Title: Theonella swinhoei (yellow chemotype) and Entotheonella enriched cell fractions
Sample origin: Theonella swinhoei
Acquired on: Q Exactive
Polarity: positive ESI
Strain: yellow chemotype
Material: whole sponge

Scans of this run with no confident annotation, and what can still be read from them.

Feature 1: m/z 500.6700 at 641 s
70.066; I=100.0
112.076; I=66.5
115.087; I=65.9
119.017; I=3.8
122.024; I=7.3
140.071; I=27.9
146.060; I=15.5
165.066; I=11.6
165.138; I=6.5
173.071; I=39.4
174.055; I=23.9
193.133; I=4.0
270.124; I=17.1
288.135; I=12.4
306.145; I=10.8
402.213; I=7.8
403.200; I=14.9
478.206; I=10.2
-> Small ions: 115.087 C5H11N2O+, 112.076 C6H10NO+, 70.066 C4H8N+. No confident formula. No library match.

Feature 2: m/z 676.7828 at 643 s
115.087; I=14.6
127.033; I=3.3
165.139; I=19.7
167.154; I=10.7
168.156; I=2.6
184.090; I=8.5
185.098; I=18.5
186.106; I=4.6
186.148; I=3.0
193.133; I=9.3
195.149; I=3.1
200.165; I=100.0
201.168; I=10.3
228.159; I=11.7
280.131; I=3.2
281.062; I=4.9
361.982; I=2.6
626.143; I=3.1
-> Small ions: 165.139 C10H17N2+, 115.087 C5H11N2O+. No confident formula. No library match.

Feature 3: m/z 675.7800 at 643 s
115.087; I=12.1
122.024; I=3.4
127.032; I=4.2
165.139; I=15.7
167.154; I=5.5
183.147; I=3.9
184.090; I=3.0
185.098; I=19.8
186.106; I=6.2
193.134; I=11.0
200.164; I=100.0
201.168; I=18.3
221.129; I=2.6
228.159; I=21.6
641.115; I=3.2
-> Small ions: 165.139 C10H17N2+, 115.087 C5H11N2O+. No confident formula. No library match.

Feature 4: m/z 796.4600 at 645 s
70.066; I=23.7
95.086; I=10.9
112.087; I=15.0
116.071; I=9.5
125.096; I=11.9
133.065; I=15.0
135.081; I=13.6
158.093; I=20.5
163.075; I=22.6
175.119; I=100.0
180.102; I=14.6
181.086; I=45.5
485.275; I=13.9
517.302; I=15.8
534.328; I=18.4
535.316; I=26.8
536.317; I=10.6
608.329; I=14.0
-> Small ions: 158.093 C6H12N3O2+, 135.081 C9H11O+, 125.096 C8H13O+, 116.071 C5H10NO2+, 112.087 C5H10N3+, 95.086 C7H11+, 70.066 C4H8N+. No confident formula. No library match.

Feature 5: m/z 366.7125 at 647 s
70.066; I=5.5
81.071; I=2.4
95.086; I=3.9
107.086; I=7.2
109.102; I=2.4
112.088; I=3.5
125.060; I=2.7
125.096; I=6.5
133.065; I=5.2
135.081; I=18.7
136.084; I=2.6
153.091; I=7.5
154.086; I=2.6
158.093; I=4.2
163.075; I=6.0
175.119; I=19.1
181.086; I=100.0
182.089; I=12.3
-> Small ions: 125.096 C8H13O+, 107.086 C8H11+, 70.066 C4H8N+. No confident formula. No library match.

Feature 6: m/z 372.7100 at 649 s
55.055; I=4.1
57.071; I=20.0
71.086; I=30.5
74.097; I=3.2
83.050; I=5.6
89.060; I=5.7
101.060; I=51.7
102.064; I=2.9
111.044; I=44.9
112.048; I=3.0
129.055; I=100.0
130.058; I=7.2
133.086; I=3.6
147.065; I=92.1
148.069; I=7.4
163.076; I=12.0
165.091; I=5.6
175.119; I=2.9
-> Small ions: 129.055 C6H9O3+, 111.044 C6H7O2+, 101.060 C5H9O2+, 89.060 C4H9O2+, 83.050 C5H7O+, 71.086 C5H11+, 57.071 C4H9+. No confident formula. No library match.

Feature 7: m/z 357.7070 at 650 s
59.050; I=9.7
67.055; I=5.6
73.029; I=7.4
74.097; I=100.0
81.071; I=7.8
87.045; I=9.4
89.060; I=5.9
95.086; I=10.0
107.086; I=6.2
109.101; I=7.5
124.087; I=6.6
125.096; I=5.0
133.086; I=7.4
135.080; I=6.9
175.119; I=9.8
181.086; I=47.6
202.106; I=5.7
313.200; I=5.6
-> Small ions: 125.096 C8H13O+, 124.087 C6H10N3+, 109.101 C8H13+, 107.086 C8H11+, 95.086 C7H11+, 89.060 C4H9O2+, 87.045 C4H7O2+, 81.071 C6H9+, 74.097 C4H12N+, 73.029 C3H5O2+, 67.055 C5H7+, 59.050 C3H7O+. No confident formula. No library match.

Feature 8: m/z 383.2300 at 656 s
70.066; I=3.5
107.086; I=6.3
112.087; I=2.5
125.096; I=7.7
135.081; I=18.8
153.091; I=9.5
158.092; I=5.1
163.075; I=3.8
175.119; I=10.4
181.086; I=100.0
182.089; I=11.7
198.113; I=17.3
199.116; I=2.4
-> Small ions: 158.092 C6H12N3O2+, 125.096 C8H13O+, 107.086 C8H11+. Tentative formulas, best first: C18H31N4O5+ 0.25. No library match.

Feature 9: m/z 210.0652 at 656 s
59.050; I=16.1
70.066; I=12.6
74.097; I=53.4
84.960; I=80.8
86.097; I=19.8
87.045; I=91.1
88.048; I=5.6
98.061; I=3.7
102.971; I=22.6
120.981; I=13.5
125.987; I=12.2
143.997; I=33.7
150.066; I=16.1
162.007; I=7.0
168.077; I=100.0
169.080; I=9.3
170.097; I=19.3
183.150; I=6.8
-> Small ions: 87.045 C4H7O2+, 74.097 C4H12N+, 70.066 C4H8N+, 59.050 C3H7O+. No confident formula. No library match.

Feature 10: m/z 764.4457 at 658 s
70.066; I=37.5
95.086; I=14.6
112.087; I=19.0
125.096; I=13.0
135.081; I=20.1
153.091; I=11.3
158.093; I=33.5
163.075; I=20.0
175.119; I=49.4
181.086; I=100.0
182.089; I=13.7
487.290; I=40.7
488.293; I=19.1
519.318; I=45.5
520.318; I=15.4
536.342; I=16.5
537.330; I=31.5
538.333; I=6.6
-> Small ions: 158.093 C6H12N3O2+, 135.081 C9H11O+, 125.096 C8H13O+, 112.087 C5H10N3+, 95.086 C7H11+, 70.066 C4H8N+. No confident formula. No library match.

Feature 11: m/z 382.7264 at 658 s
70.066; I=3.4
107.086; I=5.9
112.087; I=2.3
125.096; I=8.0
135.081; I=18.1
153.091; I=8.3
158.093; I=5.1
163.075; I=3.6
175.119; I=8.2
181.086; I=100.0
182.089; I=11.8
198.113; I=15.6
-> Small ions: 158.093 C6H12N3O2+, 125.096 C8H13O+, 107.086 C8H11+. No confident formula. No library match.

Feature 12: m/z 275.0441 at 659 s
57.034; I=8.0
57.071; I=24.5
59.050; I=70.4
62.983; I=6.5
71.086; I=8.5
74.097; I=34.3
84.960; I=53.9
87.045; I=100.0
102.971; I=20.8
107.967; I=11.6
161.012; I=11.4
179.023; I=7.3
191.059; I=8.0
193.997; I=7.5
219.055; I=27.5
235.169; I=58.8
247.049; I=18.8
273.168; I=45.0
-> Mass differences fit CO to 247.049. Small ions: 87.045 C4H7O2+, 74.097 C4H12N+, 71.086 C5H11+, 59.050 C3H7O+, 57.071 C4H9+, 57.034 C3H5O+. No confident formula. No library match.

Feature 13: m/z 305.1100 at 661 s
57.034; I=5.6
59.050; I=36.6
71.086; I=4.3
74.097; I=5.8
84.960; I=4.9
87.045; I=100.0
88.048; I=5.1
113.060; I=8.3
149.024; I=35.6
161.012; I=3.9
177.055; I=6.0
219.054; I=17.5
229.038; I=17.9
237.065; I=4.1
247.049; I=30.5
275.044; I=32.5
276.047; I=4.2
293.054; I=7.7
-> Small ions: 113.060 C6H9O2+, 87.045 C4H7O2+, 74.097 C4H12N+, 59.050 C3H7O+. No confident formula. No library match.

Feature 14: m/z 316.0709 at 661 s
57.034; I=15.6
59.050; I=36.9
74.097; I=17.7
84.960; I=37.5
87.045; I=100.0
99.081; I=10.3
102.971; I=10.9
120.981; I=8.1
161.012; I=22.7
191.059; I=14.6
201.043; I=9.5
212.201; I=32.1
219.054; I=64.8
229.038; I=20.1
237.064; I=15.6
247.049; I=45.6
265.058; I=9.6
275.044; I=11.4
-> Reads as metal adduct ion.

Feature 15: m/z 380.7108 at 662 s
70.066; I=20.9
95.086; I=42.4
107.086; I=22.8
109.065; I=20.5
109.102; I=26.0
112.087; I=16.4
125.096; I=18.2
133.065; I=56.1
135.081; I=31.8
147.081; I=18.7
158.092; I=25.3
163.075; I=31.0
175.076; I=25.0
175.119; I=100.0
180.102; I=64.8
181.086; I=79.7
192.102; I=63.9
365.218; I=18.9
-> Small ions: 158.092 C6H12N3O2+, 125.096 C8H13O+, 112.087 C5H10N3+, 109.102 C8H13+, 109.065 C7H9O+, 107.086 C8H11+, 95.086 C7H11+, 70.066 C4H8N+. No confident formula. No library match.

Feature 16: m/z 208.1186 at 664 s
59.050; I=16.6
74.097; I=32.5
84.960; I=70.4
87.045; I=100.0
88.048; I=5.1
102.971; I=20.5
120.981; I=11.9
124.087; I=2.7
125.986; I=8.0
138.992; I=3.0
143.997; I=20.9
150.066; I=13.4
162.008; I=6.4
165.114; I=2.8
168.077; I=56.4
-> Ion formula probably C8H18NO5+. This spectrum alone may not be enough to confirm it. Some main peaks are unassigned, so the spectrum may be mixed.

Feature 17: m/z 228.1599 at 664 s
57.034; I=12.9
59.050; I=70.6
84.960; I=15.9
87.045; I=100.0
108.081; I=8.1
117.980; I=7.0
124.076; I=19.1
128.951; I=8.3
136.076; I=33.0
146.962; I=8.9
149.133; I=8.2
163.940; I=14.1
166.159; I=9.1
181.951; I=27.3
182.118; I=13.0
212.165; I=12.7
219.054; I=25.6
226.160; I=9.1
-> C12H22NO3+; most likely C12H21NO3 as [M+H]+. No structure assigned.
Assigned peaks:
  57.034 = C3H5O+
  59.050 = C3H7O+
  87.045 = C4H7O2+
  108.081 = C7H10N+
  124.076 = C7H10NO+
  149.133 = C11H17+ loss of CH5NO3
  166.159 = C11H20N+ loss of CH2O3
  182.118 = C10H16NO2+ loss of C2H6O

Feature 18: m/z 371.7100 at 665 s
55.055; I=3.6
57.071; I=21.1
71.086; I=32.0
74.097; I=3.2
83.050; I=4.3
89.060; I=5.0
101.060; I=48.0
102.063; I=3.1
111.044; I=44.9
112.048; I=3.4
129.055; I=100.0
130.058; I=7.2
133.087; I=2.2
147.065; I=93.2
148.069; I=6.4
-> Small ions: 129.055 C6H9O3+, 111.044 C6H7O2+, 101.060 C5H9O2+, 89.060 C4H9O2+, 71.086 C5H11+, 57.071 C4H9+. No confident formula. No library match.

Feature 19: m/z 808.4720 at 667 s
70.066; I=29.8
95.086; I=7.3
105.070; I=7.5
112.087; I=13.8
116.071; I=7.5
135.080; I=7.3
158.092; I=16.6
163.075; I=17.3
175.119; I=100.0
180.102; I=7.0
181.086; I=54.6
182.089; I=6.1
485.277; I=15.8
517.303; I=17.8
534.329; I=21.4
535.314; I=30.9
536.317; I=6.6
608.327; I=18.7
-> Small ions: 116.071 C5H10NO2+, 112.087 C5H10N3+, 105.070 C8H9+, 95.086 C7H11+, 70.066 C4H8N+. No confident formula. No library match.

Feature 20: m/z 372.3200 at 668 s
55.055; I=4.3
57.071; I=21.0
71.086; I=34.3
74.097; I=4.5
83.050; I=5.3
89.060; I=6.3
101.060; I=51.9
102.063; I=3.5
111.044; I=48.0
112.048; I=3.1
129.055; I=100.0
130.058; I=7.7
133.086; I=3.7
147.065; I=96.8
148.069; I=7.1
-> [M+H]+ of C22H42O4, probably Di(2-ethylhexyl) adipate, CCCCC(CC)COC(=O)CCCCC(=O)OCC(CC)CCCC. The selected precursor is its M+1 isotope peak.

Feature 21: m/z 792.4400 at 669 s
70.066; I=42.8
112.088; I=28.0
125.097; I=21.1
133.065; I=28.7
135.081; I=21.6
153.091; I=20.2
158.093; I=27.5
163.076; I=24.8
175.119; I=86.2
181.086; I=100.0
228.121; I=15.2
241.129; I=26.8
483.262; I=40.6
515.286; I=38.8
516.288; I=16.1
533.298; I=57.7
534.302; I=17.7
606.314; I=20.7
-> Tentatively 11-oxoonnamide A, C=C1CC(OC)(C(O)C(=O)NC2OCOC3C2OC(CC(=O)CCCC=CC=CC=CC(=O)NC(CCCNC(=N)N)C(=O)O)C(C)(C)C3OC)OC(C)C1C (C39H61N5O12, [M+H]+). This scan alone may not settle the call.
Assigned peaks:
  70.066 = C4H8N+
  112.088 = C5H10N3+
  125.097 = C8H13O+
  133.065 = C9H9O+
  135.081 = C9H11O+
  153.091 = C9H13O2+
  158.093 = C6H12N3O2+
  163.076 = C10H11O2+
  175.119 = C6H15N4O2+
  181.086 = C10H13O3+
  606.314 = C29H44N5O9+
Structure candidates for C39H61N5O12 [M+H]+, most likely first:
  11-oxoonnamide A, C=C1CC(OC)(C(O)C(=O)NC2OCOC3C2OC(CC(=O)CCCC=CC=CC=CC(=O)NC(CCCNC(=N)N)C(=O)O)C(C)(C)C3OC)OC(C)C1C (58%)
  none of these (42%)

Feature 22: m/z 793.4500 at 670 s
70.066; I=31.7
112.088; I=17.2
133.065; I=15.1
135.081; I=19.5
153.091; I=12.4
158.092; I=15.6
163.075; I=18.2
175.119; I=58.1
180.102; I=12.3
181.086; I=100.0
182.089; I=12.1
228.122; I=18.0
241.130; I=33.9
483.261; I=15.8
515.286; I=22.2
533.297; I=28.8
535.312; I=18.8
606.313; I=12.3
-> Small ions: 135.081 C9H11O+, 112.088 C5H10N3+, 70.066 C4H8N+. No confident formula. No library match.

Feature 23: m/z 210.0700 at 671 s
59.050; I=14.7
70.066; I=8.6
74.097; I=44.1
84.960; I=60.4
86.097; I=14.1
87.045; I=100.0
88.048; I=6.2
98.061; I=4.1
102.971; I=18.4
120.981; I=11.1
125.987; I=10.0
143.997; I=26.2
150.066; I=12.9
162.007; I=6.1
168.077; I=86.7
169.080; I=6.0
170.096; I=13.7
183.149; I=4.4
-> Small ions: 70.066 C4H8N+. No confident formula. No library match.

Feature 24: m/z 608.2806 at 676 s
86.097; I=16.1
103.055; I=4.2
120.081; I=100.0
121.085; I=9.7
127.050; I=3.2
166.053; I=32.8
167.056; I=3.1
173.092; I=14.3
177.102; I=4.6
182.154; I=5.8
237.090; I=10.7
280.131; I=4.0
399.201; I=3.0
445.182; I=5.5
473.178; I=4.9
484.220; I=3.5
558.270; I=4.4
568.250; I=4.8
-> Small ions: 173.092 C7H13N2O3+, 120.081 C8H10N+, 86.097 C5H12N+. No confident formula. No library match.

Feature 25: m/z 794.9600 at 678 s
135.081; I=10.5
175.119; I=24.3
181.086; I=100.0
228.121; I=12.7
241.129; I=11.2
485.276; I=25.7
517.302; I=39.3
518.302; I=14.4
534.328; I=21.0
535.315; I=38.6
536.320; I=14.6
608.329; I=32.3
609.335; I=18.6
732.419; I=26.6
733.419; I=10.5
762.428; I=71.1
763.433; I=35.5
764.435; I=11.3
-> Small ions: 135.081 C9H11O+. No confident formula. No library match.
